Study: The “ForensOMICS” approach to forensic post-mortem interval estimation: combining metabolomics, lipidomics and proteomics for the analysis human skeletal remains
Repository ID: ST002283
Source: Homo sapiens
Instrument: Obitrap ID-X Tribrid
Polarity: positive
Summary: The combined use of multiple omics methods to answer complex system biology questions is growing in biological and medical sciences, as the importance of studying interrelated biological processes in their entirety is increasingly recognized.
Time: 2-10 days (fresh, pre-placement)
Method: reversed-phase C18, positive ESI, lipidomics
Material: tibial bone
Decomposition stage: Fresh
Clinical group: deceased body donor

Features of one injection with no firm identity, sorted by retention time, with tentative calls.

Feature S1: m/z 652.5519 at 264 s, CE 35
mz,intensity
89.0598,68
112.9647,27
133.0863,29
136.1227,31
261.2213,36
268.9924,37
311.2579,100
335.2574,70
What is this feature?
Best ion formula, uncertain: C39H74NO6+. Confidence 0.66.
Annotated peaks: 261.2213: C18H29O+ | 311.2579: C19H35O3+ | 335.2574: C21H35O3+
Chance of each structure for C39H70O6 [M+NH4]+: CCC(CCC(C)C1CCC2C3CC=C4CC(OCCOCCOCCOCCOCCO)CCC4(C)C3CCC12C)C(C)C, p=11% | not listed, p=89%

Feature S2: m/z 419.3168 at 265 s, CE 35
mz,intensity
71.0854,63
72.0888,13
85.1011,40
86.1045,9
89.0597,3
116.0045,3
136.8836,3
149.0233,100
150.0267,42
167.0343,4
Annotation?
C26H43O4+; most likely C26H42O4 as [M+H]+. No structure assigned. Class: Benzene and substituted derivatives. Confidence 0.96.
Annotated peaks: 71.0854: C5H11+ | 85.1011: C6H13+ | 149.0233: C8H5O3+
Chance of each structure for C26H42O4 [M+H]+: Diisononyl phthalate, CC(C)CCCCCCOC(=O)c1ccccc1C(=O)OCCCCCCC(C)C, p=30% | Bis(3,5,5-trimethylhexyl) phthalate, CC(CCOC(=O)c1ccccc1C(=O)OCCC(C)CC(C)(C)C)CC(C)(C)C, p=5% | bis(2,4-dimethylheptyl) benzene-1,2-dicarboxylate, CCCC(C)CC(C)COC(=O)c1ccccc1C(=O)OCC(C)CC(C)CCC, p=3% | not listed, p=62%

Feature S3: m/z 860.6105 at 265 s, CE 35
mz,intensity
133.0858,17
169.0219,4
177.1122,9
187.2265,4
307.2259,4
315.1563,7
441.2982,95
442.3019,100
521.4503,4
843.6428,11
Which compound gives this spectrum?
Composition C52H84NaO8+; not identified further. What was isolated is the M+1 isotope of that ion. Confidence 0.95. The spectrum may be mixed.

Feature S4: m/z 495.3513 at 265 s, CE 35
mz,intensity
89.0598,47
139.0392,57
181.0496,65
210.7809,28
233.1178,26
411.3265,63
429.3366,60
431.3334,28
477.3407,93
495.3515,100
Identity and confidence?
Neutral losses: H2O to 477.3407, CH2O2 + H2O to 431.3334. Candidate ion formulas, none certain: C29H51O4S+, score 0.79. If C29H51O4S+: main product ions: 477.3407 C29H49O3S+, 431.3334 C28H47OS+, 429.3366 C28H45O3+, 411.3265 C28H43O2+, 233.1178 C14H17O3+, 181.0496 C9H9O4+, 139.0392 C7H7O3+.

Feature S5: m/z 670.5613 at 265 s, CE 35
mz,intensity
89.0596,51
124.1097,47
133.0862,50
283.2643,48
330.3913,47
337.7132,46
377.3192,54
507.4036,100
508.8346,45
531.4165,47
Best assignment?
Best ion formula, uncertain: C39H76NO7+. This scan alone may not settle the call. Some main peaks are unassigned, so the spectrum may be mixed.

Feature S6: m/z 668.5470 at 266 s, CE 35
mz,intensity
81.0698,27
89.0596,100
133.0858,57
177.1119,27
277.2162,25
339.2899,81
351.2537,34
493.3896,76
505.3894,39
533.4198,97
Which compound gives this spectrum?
C39H74NO7+; most likely C39H70O7 as [M+NH4]+. No structure assigned. This scan alone may not settle the call. Confidence 0.80. The spectrum may be mixed.
Annotated peaks: 81.0698: C6H9+ | 277.2162: C18H29O2+ | 339.2899: C21H39O3+ | 351.2537: C21H35O4+ | 493.3896: C30H53O5+ (loss of C9H21NO2)

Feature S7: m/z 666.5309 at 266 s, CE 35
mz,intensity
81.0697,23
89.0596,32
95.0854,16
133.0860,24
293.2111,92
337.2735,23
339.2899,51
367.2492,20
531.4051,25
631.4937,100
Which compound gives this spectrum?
C39H72NO7+; most likely C39H68O7 as [M+NH4]+. No structure assigned. Confidence 0.80.
Annotated peaks: 81.0697: C6H9+ | 95.0854: C7H11+ | 293.2111: C18H29O3+ | 337.2735: C21H37O3+ | 339.2899: C21H39O3+ | 631.4937: C39H67O6+ (loss of H2O + NH3)

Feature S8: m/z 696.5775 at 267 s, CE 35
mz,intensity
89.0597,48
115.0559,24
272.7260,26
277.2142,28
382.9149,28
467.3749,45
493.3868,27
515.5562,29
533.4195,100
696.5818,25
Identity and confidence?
Best ion formula, uncertain: C41H78NO7+. This scan alone may not settle the call. Some main peaks are unassigned, so the spectrum may be mixed.

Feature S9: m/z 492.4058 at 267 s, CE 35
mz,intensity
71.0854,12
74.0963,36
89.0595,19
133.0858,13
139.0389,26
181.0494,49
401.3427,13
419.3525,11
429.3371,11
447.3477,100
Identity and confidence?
Best ion formula, uncertain: C30H54NO4+. This spectrum alone may not be enough to confirm it. Confidence 0.63.
Annotated peaks: 71.0854: C5H11+ | 139.0389: C7H7O3+ | 181.0494: C9H9O4+ | 401.3427: C27H45O2+ (loss of C3H9NO2) | 419.3525: C27H47O3+ (loss of C3H7NO) | 429.3371: C28H45O3+ (loss of C2H9NO) | 447.3477: C28H47O4+ (loss of C2H7N)

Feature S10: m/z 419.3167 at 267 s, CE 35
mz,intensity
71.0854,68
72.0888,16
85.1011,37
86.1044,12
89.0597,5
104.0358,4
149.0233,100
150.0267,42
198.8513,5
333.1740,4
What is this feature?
C26H43O4+; most likely C26H42O4 as [M+H]+. No structure assigned. Class: Benzene and substituted derivatives. This scan alone may not settle the call. Confidence 0.80.
Annotated peaks: 71.0854: C5H11+ | 85.1011: C6H13+ | 149.0233: C8H5O3+
Chance of each structure for C26H42O4 [M+H]+: Diisononyl phthalate, CC(C)CCCCCCOC(=O)c1ccccc1C(=O)OCCCCCCC(C)C, p=29% | CC(C)CCCCCCCCCCCOC(=O)c1ccccc1C(=O)OCC(C)C, p=6% | Dinonyl phthalate, CCCCCCCCCOC(=O)c1ccccc1C(=O)OCCCCCCCCC, p=6% | Octyl decyl phthalate, CCCCCCCCCCOC(=O)c1ccccc1C(=O)OCCCCCCCC, p=6% | bis(4,5-dimethylheptyl) benzene-1,2-dicarboxylate, CCC(C)C(C)CCCOC(=O)c1ccccc1C(=O)OCCCC(C)C(C)CC, p=3% | not listed, p=50%

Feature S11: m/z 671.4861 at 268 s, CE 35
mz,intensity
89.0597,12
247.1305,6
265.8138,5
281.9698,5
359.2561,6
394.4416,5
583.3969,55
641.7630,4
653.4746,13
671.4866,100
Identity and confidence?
Small ions: 89.0597 C4H9O2+. Possible markers: 89.0597 (polyethylene glycol unit). The spectrum may be mixed.

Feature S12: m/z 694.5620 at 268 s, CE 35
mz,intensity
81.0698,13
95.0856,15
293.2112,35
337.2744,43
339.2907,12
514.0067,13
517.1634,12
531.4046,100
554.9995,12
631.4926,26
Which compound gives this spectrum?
Small ions: 95.0856 C7H11+, 81.0698 C6H9+.

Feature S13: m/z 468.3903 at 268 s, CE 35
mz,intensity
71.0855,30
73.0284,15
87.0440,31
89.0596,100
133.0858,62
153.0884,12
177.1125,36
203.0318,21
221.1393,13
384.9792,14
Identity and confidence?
C24H54NO7+; most likely C24H50O7 as [M+NH4]+. No structure assigned. Confidence 0.71.
Annotated peaks: 71.0855: C5H11+ | 73.0284: C3H5O2+ | 87.0440: C4H7O2+
Chance of each structure for C24H50O7 [M+NH4]+: Hexaethylene glycol monododecyl ether, CCCCCCCCCCCCOCCOCCOCCOCCOCCOCCO, p=30% | not listed, p=70%

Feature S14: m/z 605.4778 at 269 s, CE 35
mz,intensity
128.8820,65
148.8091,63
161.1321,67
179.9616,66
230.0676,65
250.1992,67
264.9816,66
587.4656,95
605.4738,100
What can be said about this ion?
Best ion formula, uncertain: C37H65O6+.

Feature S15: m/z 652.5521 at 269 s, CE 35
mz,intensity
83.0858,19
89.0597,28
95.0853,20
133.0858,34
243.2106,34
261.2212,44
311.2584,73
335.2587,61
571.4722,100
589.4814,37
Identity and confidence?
Best ion formula, uncertain: C39H74NO6+.
Annotated peaks: 83.0858: C6H11+ | 95.0853: C7H11+ | 243.2106: C18H27+ | 261.2212: C18H29O+ | 311.2584: C19H35O3+ | 335.2587: C21H35O3+ | 571.4722: C37H63O4+ (loss of C2H11NO2) | 589.4814: C37H65O5+ (loss of C2H9NO)

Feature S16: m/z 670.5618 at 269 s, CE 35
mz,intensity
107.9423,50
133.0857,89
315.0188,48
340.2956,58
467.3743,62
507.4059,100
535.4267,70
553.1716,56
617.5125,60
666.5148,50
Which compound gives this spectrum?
Best ion formula, uncertain: C39H76NO7+. This scan alone may not settle the call.

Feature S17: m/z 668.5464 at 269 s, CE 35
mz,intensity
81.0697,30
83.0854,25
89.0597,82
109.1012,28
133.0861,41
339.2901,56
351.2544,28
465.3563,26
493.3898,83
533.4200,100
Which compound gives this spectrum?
Composition C39H74NO7+; not identified further. This scan alone may not settle the call. Confidence 0.91. The spectrum may be mixed.
Annotated peaks: 81.0697: C6H9+ | 83.0854: C6H11+ | 109.1012: C8H13+ | 339.2901: C21H39O3+ | 351.2544: C24H33NO+• | 465.3563: C28H49O5+ | 493.3898: C30H53O5+ (loss of C9H21NO2)

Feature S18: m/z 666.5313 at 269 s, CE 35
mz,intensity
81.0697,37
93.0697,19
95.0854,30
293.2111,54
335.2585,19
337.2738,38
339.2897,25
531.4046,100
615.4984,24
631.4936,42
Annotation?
C39H72NO7+; most likely C39H68O7 as [M+NH4]+. No structure assigned. Confidence 0.77.
Annotated peaks: 81.0697: C6H9+ | 93.0697: C7H9+ | 95.0854: C7H11+ | 293.2111: C18H29O3+ | 335.2585: C21H35O3+ | 337.2738: C21H37O3+ | 339.2897: C21H39O3+ | 631.4936: C39H67O6+ (loss of H2O + NH3)

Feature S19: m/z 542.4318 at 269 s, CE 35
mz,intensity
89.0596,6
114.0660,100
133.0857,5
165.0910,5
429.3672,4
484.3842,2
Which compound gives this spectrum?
Small ions: 114.0660 C4H8N3O+, 89.0596 C4H9O2+. Candidate ion formulas, none certain: C33H56N3O3+, score 0.36.

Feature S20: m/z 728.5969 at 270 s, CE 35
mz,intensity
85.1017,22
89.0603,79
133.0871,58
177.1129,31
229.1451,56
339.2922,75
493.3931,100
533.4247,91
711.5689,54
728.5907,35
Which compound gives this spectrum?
Neutral losses: NH3 to 711.5689. Small ions: 85.1017 C6H13+.

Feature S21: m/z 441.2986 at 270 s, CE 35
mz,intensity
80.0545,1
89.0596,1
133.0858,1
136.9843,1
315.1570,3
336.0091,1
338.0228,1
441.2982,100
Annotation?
Best ion formula, uncertain: C26H42NaO4+. Confidence 0.62.
Annotated peaks: 136.9843: C4H2NaO4+ | 315.1570: C17H24NaO4+ (loss of C9H18) | 441.2982: C26H42NaO4+ (precursor)
Chance of each structure for C26H42O4 [M+Na]+: Diisononyl phthalate, CC(C)CCCCCCOC(=O)c1ccccc1C(=O)OCCCCCCC(C)C, p=30% | not listed, p=70%

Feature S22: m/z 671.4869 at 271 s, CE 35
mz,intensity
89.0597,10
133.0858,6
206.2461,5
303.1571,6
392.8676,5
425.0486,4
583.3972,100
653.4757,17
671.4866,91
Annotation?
Small ions: 133.0858 C6H13O3+, 89.0597 C4H9O2+. The spectrum may be mixed.

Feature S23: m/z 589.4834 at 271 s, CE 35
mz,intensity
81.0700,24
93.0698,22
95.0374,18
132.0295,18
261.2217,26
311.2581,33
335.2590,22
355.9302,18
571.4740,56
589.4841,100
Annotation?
Best ion formula, uncertain: C37H65O5+.
Annotated peaks: 81.0700: C6H9+ | 93.0698: C7H9+ | 261.2217: C18H29O+ | 311.2581: C19H35O3+ | 335.2590: C21H35O3+ | 571.4740: C37H63O4+ (loss of H2O) | 589.4841: C37H65O5+ (precursor)

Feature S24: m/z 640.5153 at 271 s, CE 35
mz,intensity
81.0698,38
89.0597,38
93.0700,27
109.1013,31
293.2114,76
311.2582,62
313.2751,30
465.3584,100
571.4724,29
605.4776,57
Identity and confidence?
Best ion formula, uncertain: C37H70NO7+. Confidence 0.88.
Annotated peaks: 81.0698: C6H9+ | 93.0700: C7H9+ | 109.1013: C8H13+ | 293.2114: C18H29O3+ | 311.2582: C19H35O3+ | 313.2751: C22H35N+• | 465.3584: C28H49O5+ (loss of C9H21NO2) | 605.4776: C37H65O6+ (loss of H2O + NH3)

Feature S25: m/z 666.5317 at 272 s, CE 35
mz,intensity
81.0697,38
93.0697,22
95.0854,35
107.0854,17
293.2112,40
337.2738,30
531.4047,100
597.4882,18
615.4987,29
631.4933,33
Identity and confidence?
C39H72NO7+; most likely C39H68O7 as [M+NH4]+. No structure assigned. Confidence 0.77.
Annotated peaks: 81.0697: C6H9+ | 93.0697: C7H9+ | 95.0854: C7H11+ | 107.0854: C8H11+ | 293.2112: C18H29O3+ | 337.2738: C21H37O3+ | 631.4933: C39H67O6+ (loss of H2O + NH3)

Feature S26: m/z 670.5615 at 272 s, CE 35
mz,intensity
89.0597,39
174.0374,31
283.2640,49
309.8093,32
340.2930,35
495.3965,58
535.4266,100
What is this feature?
Best ion formula, uncertain: C39H76NO7+. This scan alone may not settle the call.

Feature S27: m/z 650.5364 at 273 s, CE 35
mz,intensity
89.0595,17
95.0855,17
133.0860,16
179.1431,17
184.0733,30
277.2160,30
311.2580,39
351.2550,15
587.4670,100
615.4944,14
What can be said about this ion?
Small ions: 133.0860 C6H13O3+, 95.0855 C7H11+, 89.0595 C4H9O2+. Possible markers: 133.0860 (polyethylene glycol unit), 89.0595 (polyethylene glycol unit).

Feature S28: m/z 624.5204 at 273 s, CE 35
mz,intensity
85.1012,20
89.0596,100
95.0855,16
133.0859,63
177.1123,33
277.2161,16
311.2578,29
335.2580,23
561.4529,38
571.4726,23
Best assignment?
Best ion formula, uncertain: C37H70NO6+. The spectrum may be mixed.
Annotated peaks: 85.1012: C6H13+ | 95.0855: C7H11+ | 277.2161: C18H29O2+ | 311.2578: C19H35O3+ | 335.2580: C21H35O3+ | 561.4529: C35H61O5+ (loss of C2H9NO) | 571.4726: C37H63O4+ (loss of 2 H2O + NH3)

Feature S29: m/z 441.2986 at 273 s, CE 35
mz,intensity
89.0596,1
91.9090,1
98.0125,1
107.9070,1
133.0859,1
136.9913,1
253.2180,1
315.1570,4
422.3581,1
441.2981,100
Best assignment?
Best ion formula, uncertain: C26H42NaO4+. Confidence 0.62.
Annotated peaks: 315.1570: C17H24NaO4+ (loss of C9H18) | 441.2981: C26H42NaO4+ (precursor)
Chance of each structure for C26H42O4 [M+Na]+: Diisononyl phthalate, CC(C)CCCCCCOC(=O)c1ccccc1C(=O)OCCCCCCC(C)C, p=30% | not listed, p=70%

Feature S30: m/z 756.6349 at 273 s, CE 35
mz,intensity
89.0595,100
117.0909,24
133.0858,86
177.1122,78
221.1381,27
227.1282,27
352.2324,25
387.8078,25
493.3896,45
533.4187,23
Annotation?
Best ion formula, uncertain: C44H86NO8+. Confidence 0.56. The spectrum may be mixed.
Annotated peaks: 117.0909: C6H13O2+ | 227.1282: C12H19O4+ | 352.2324: C16H34NO7+
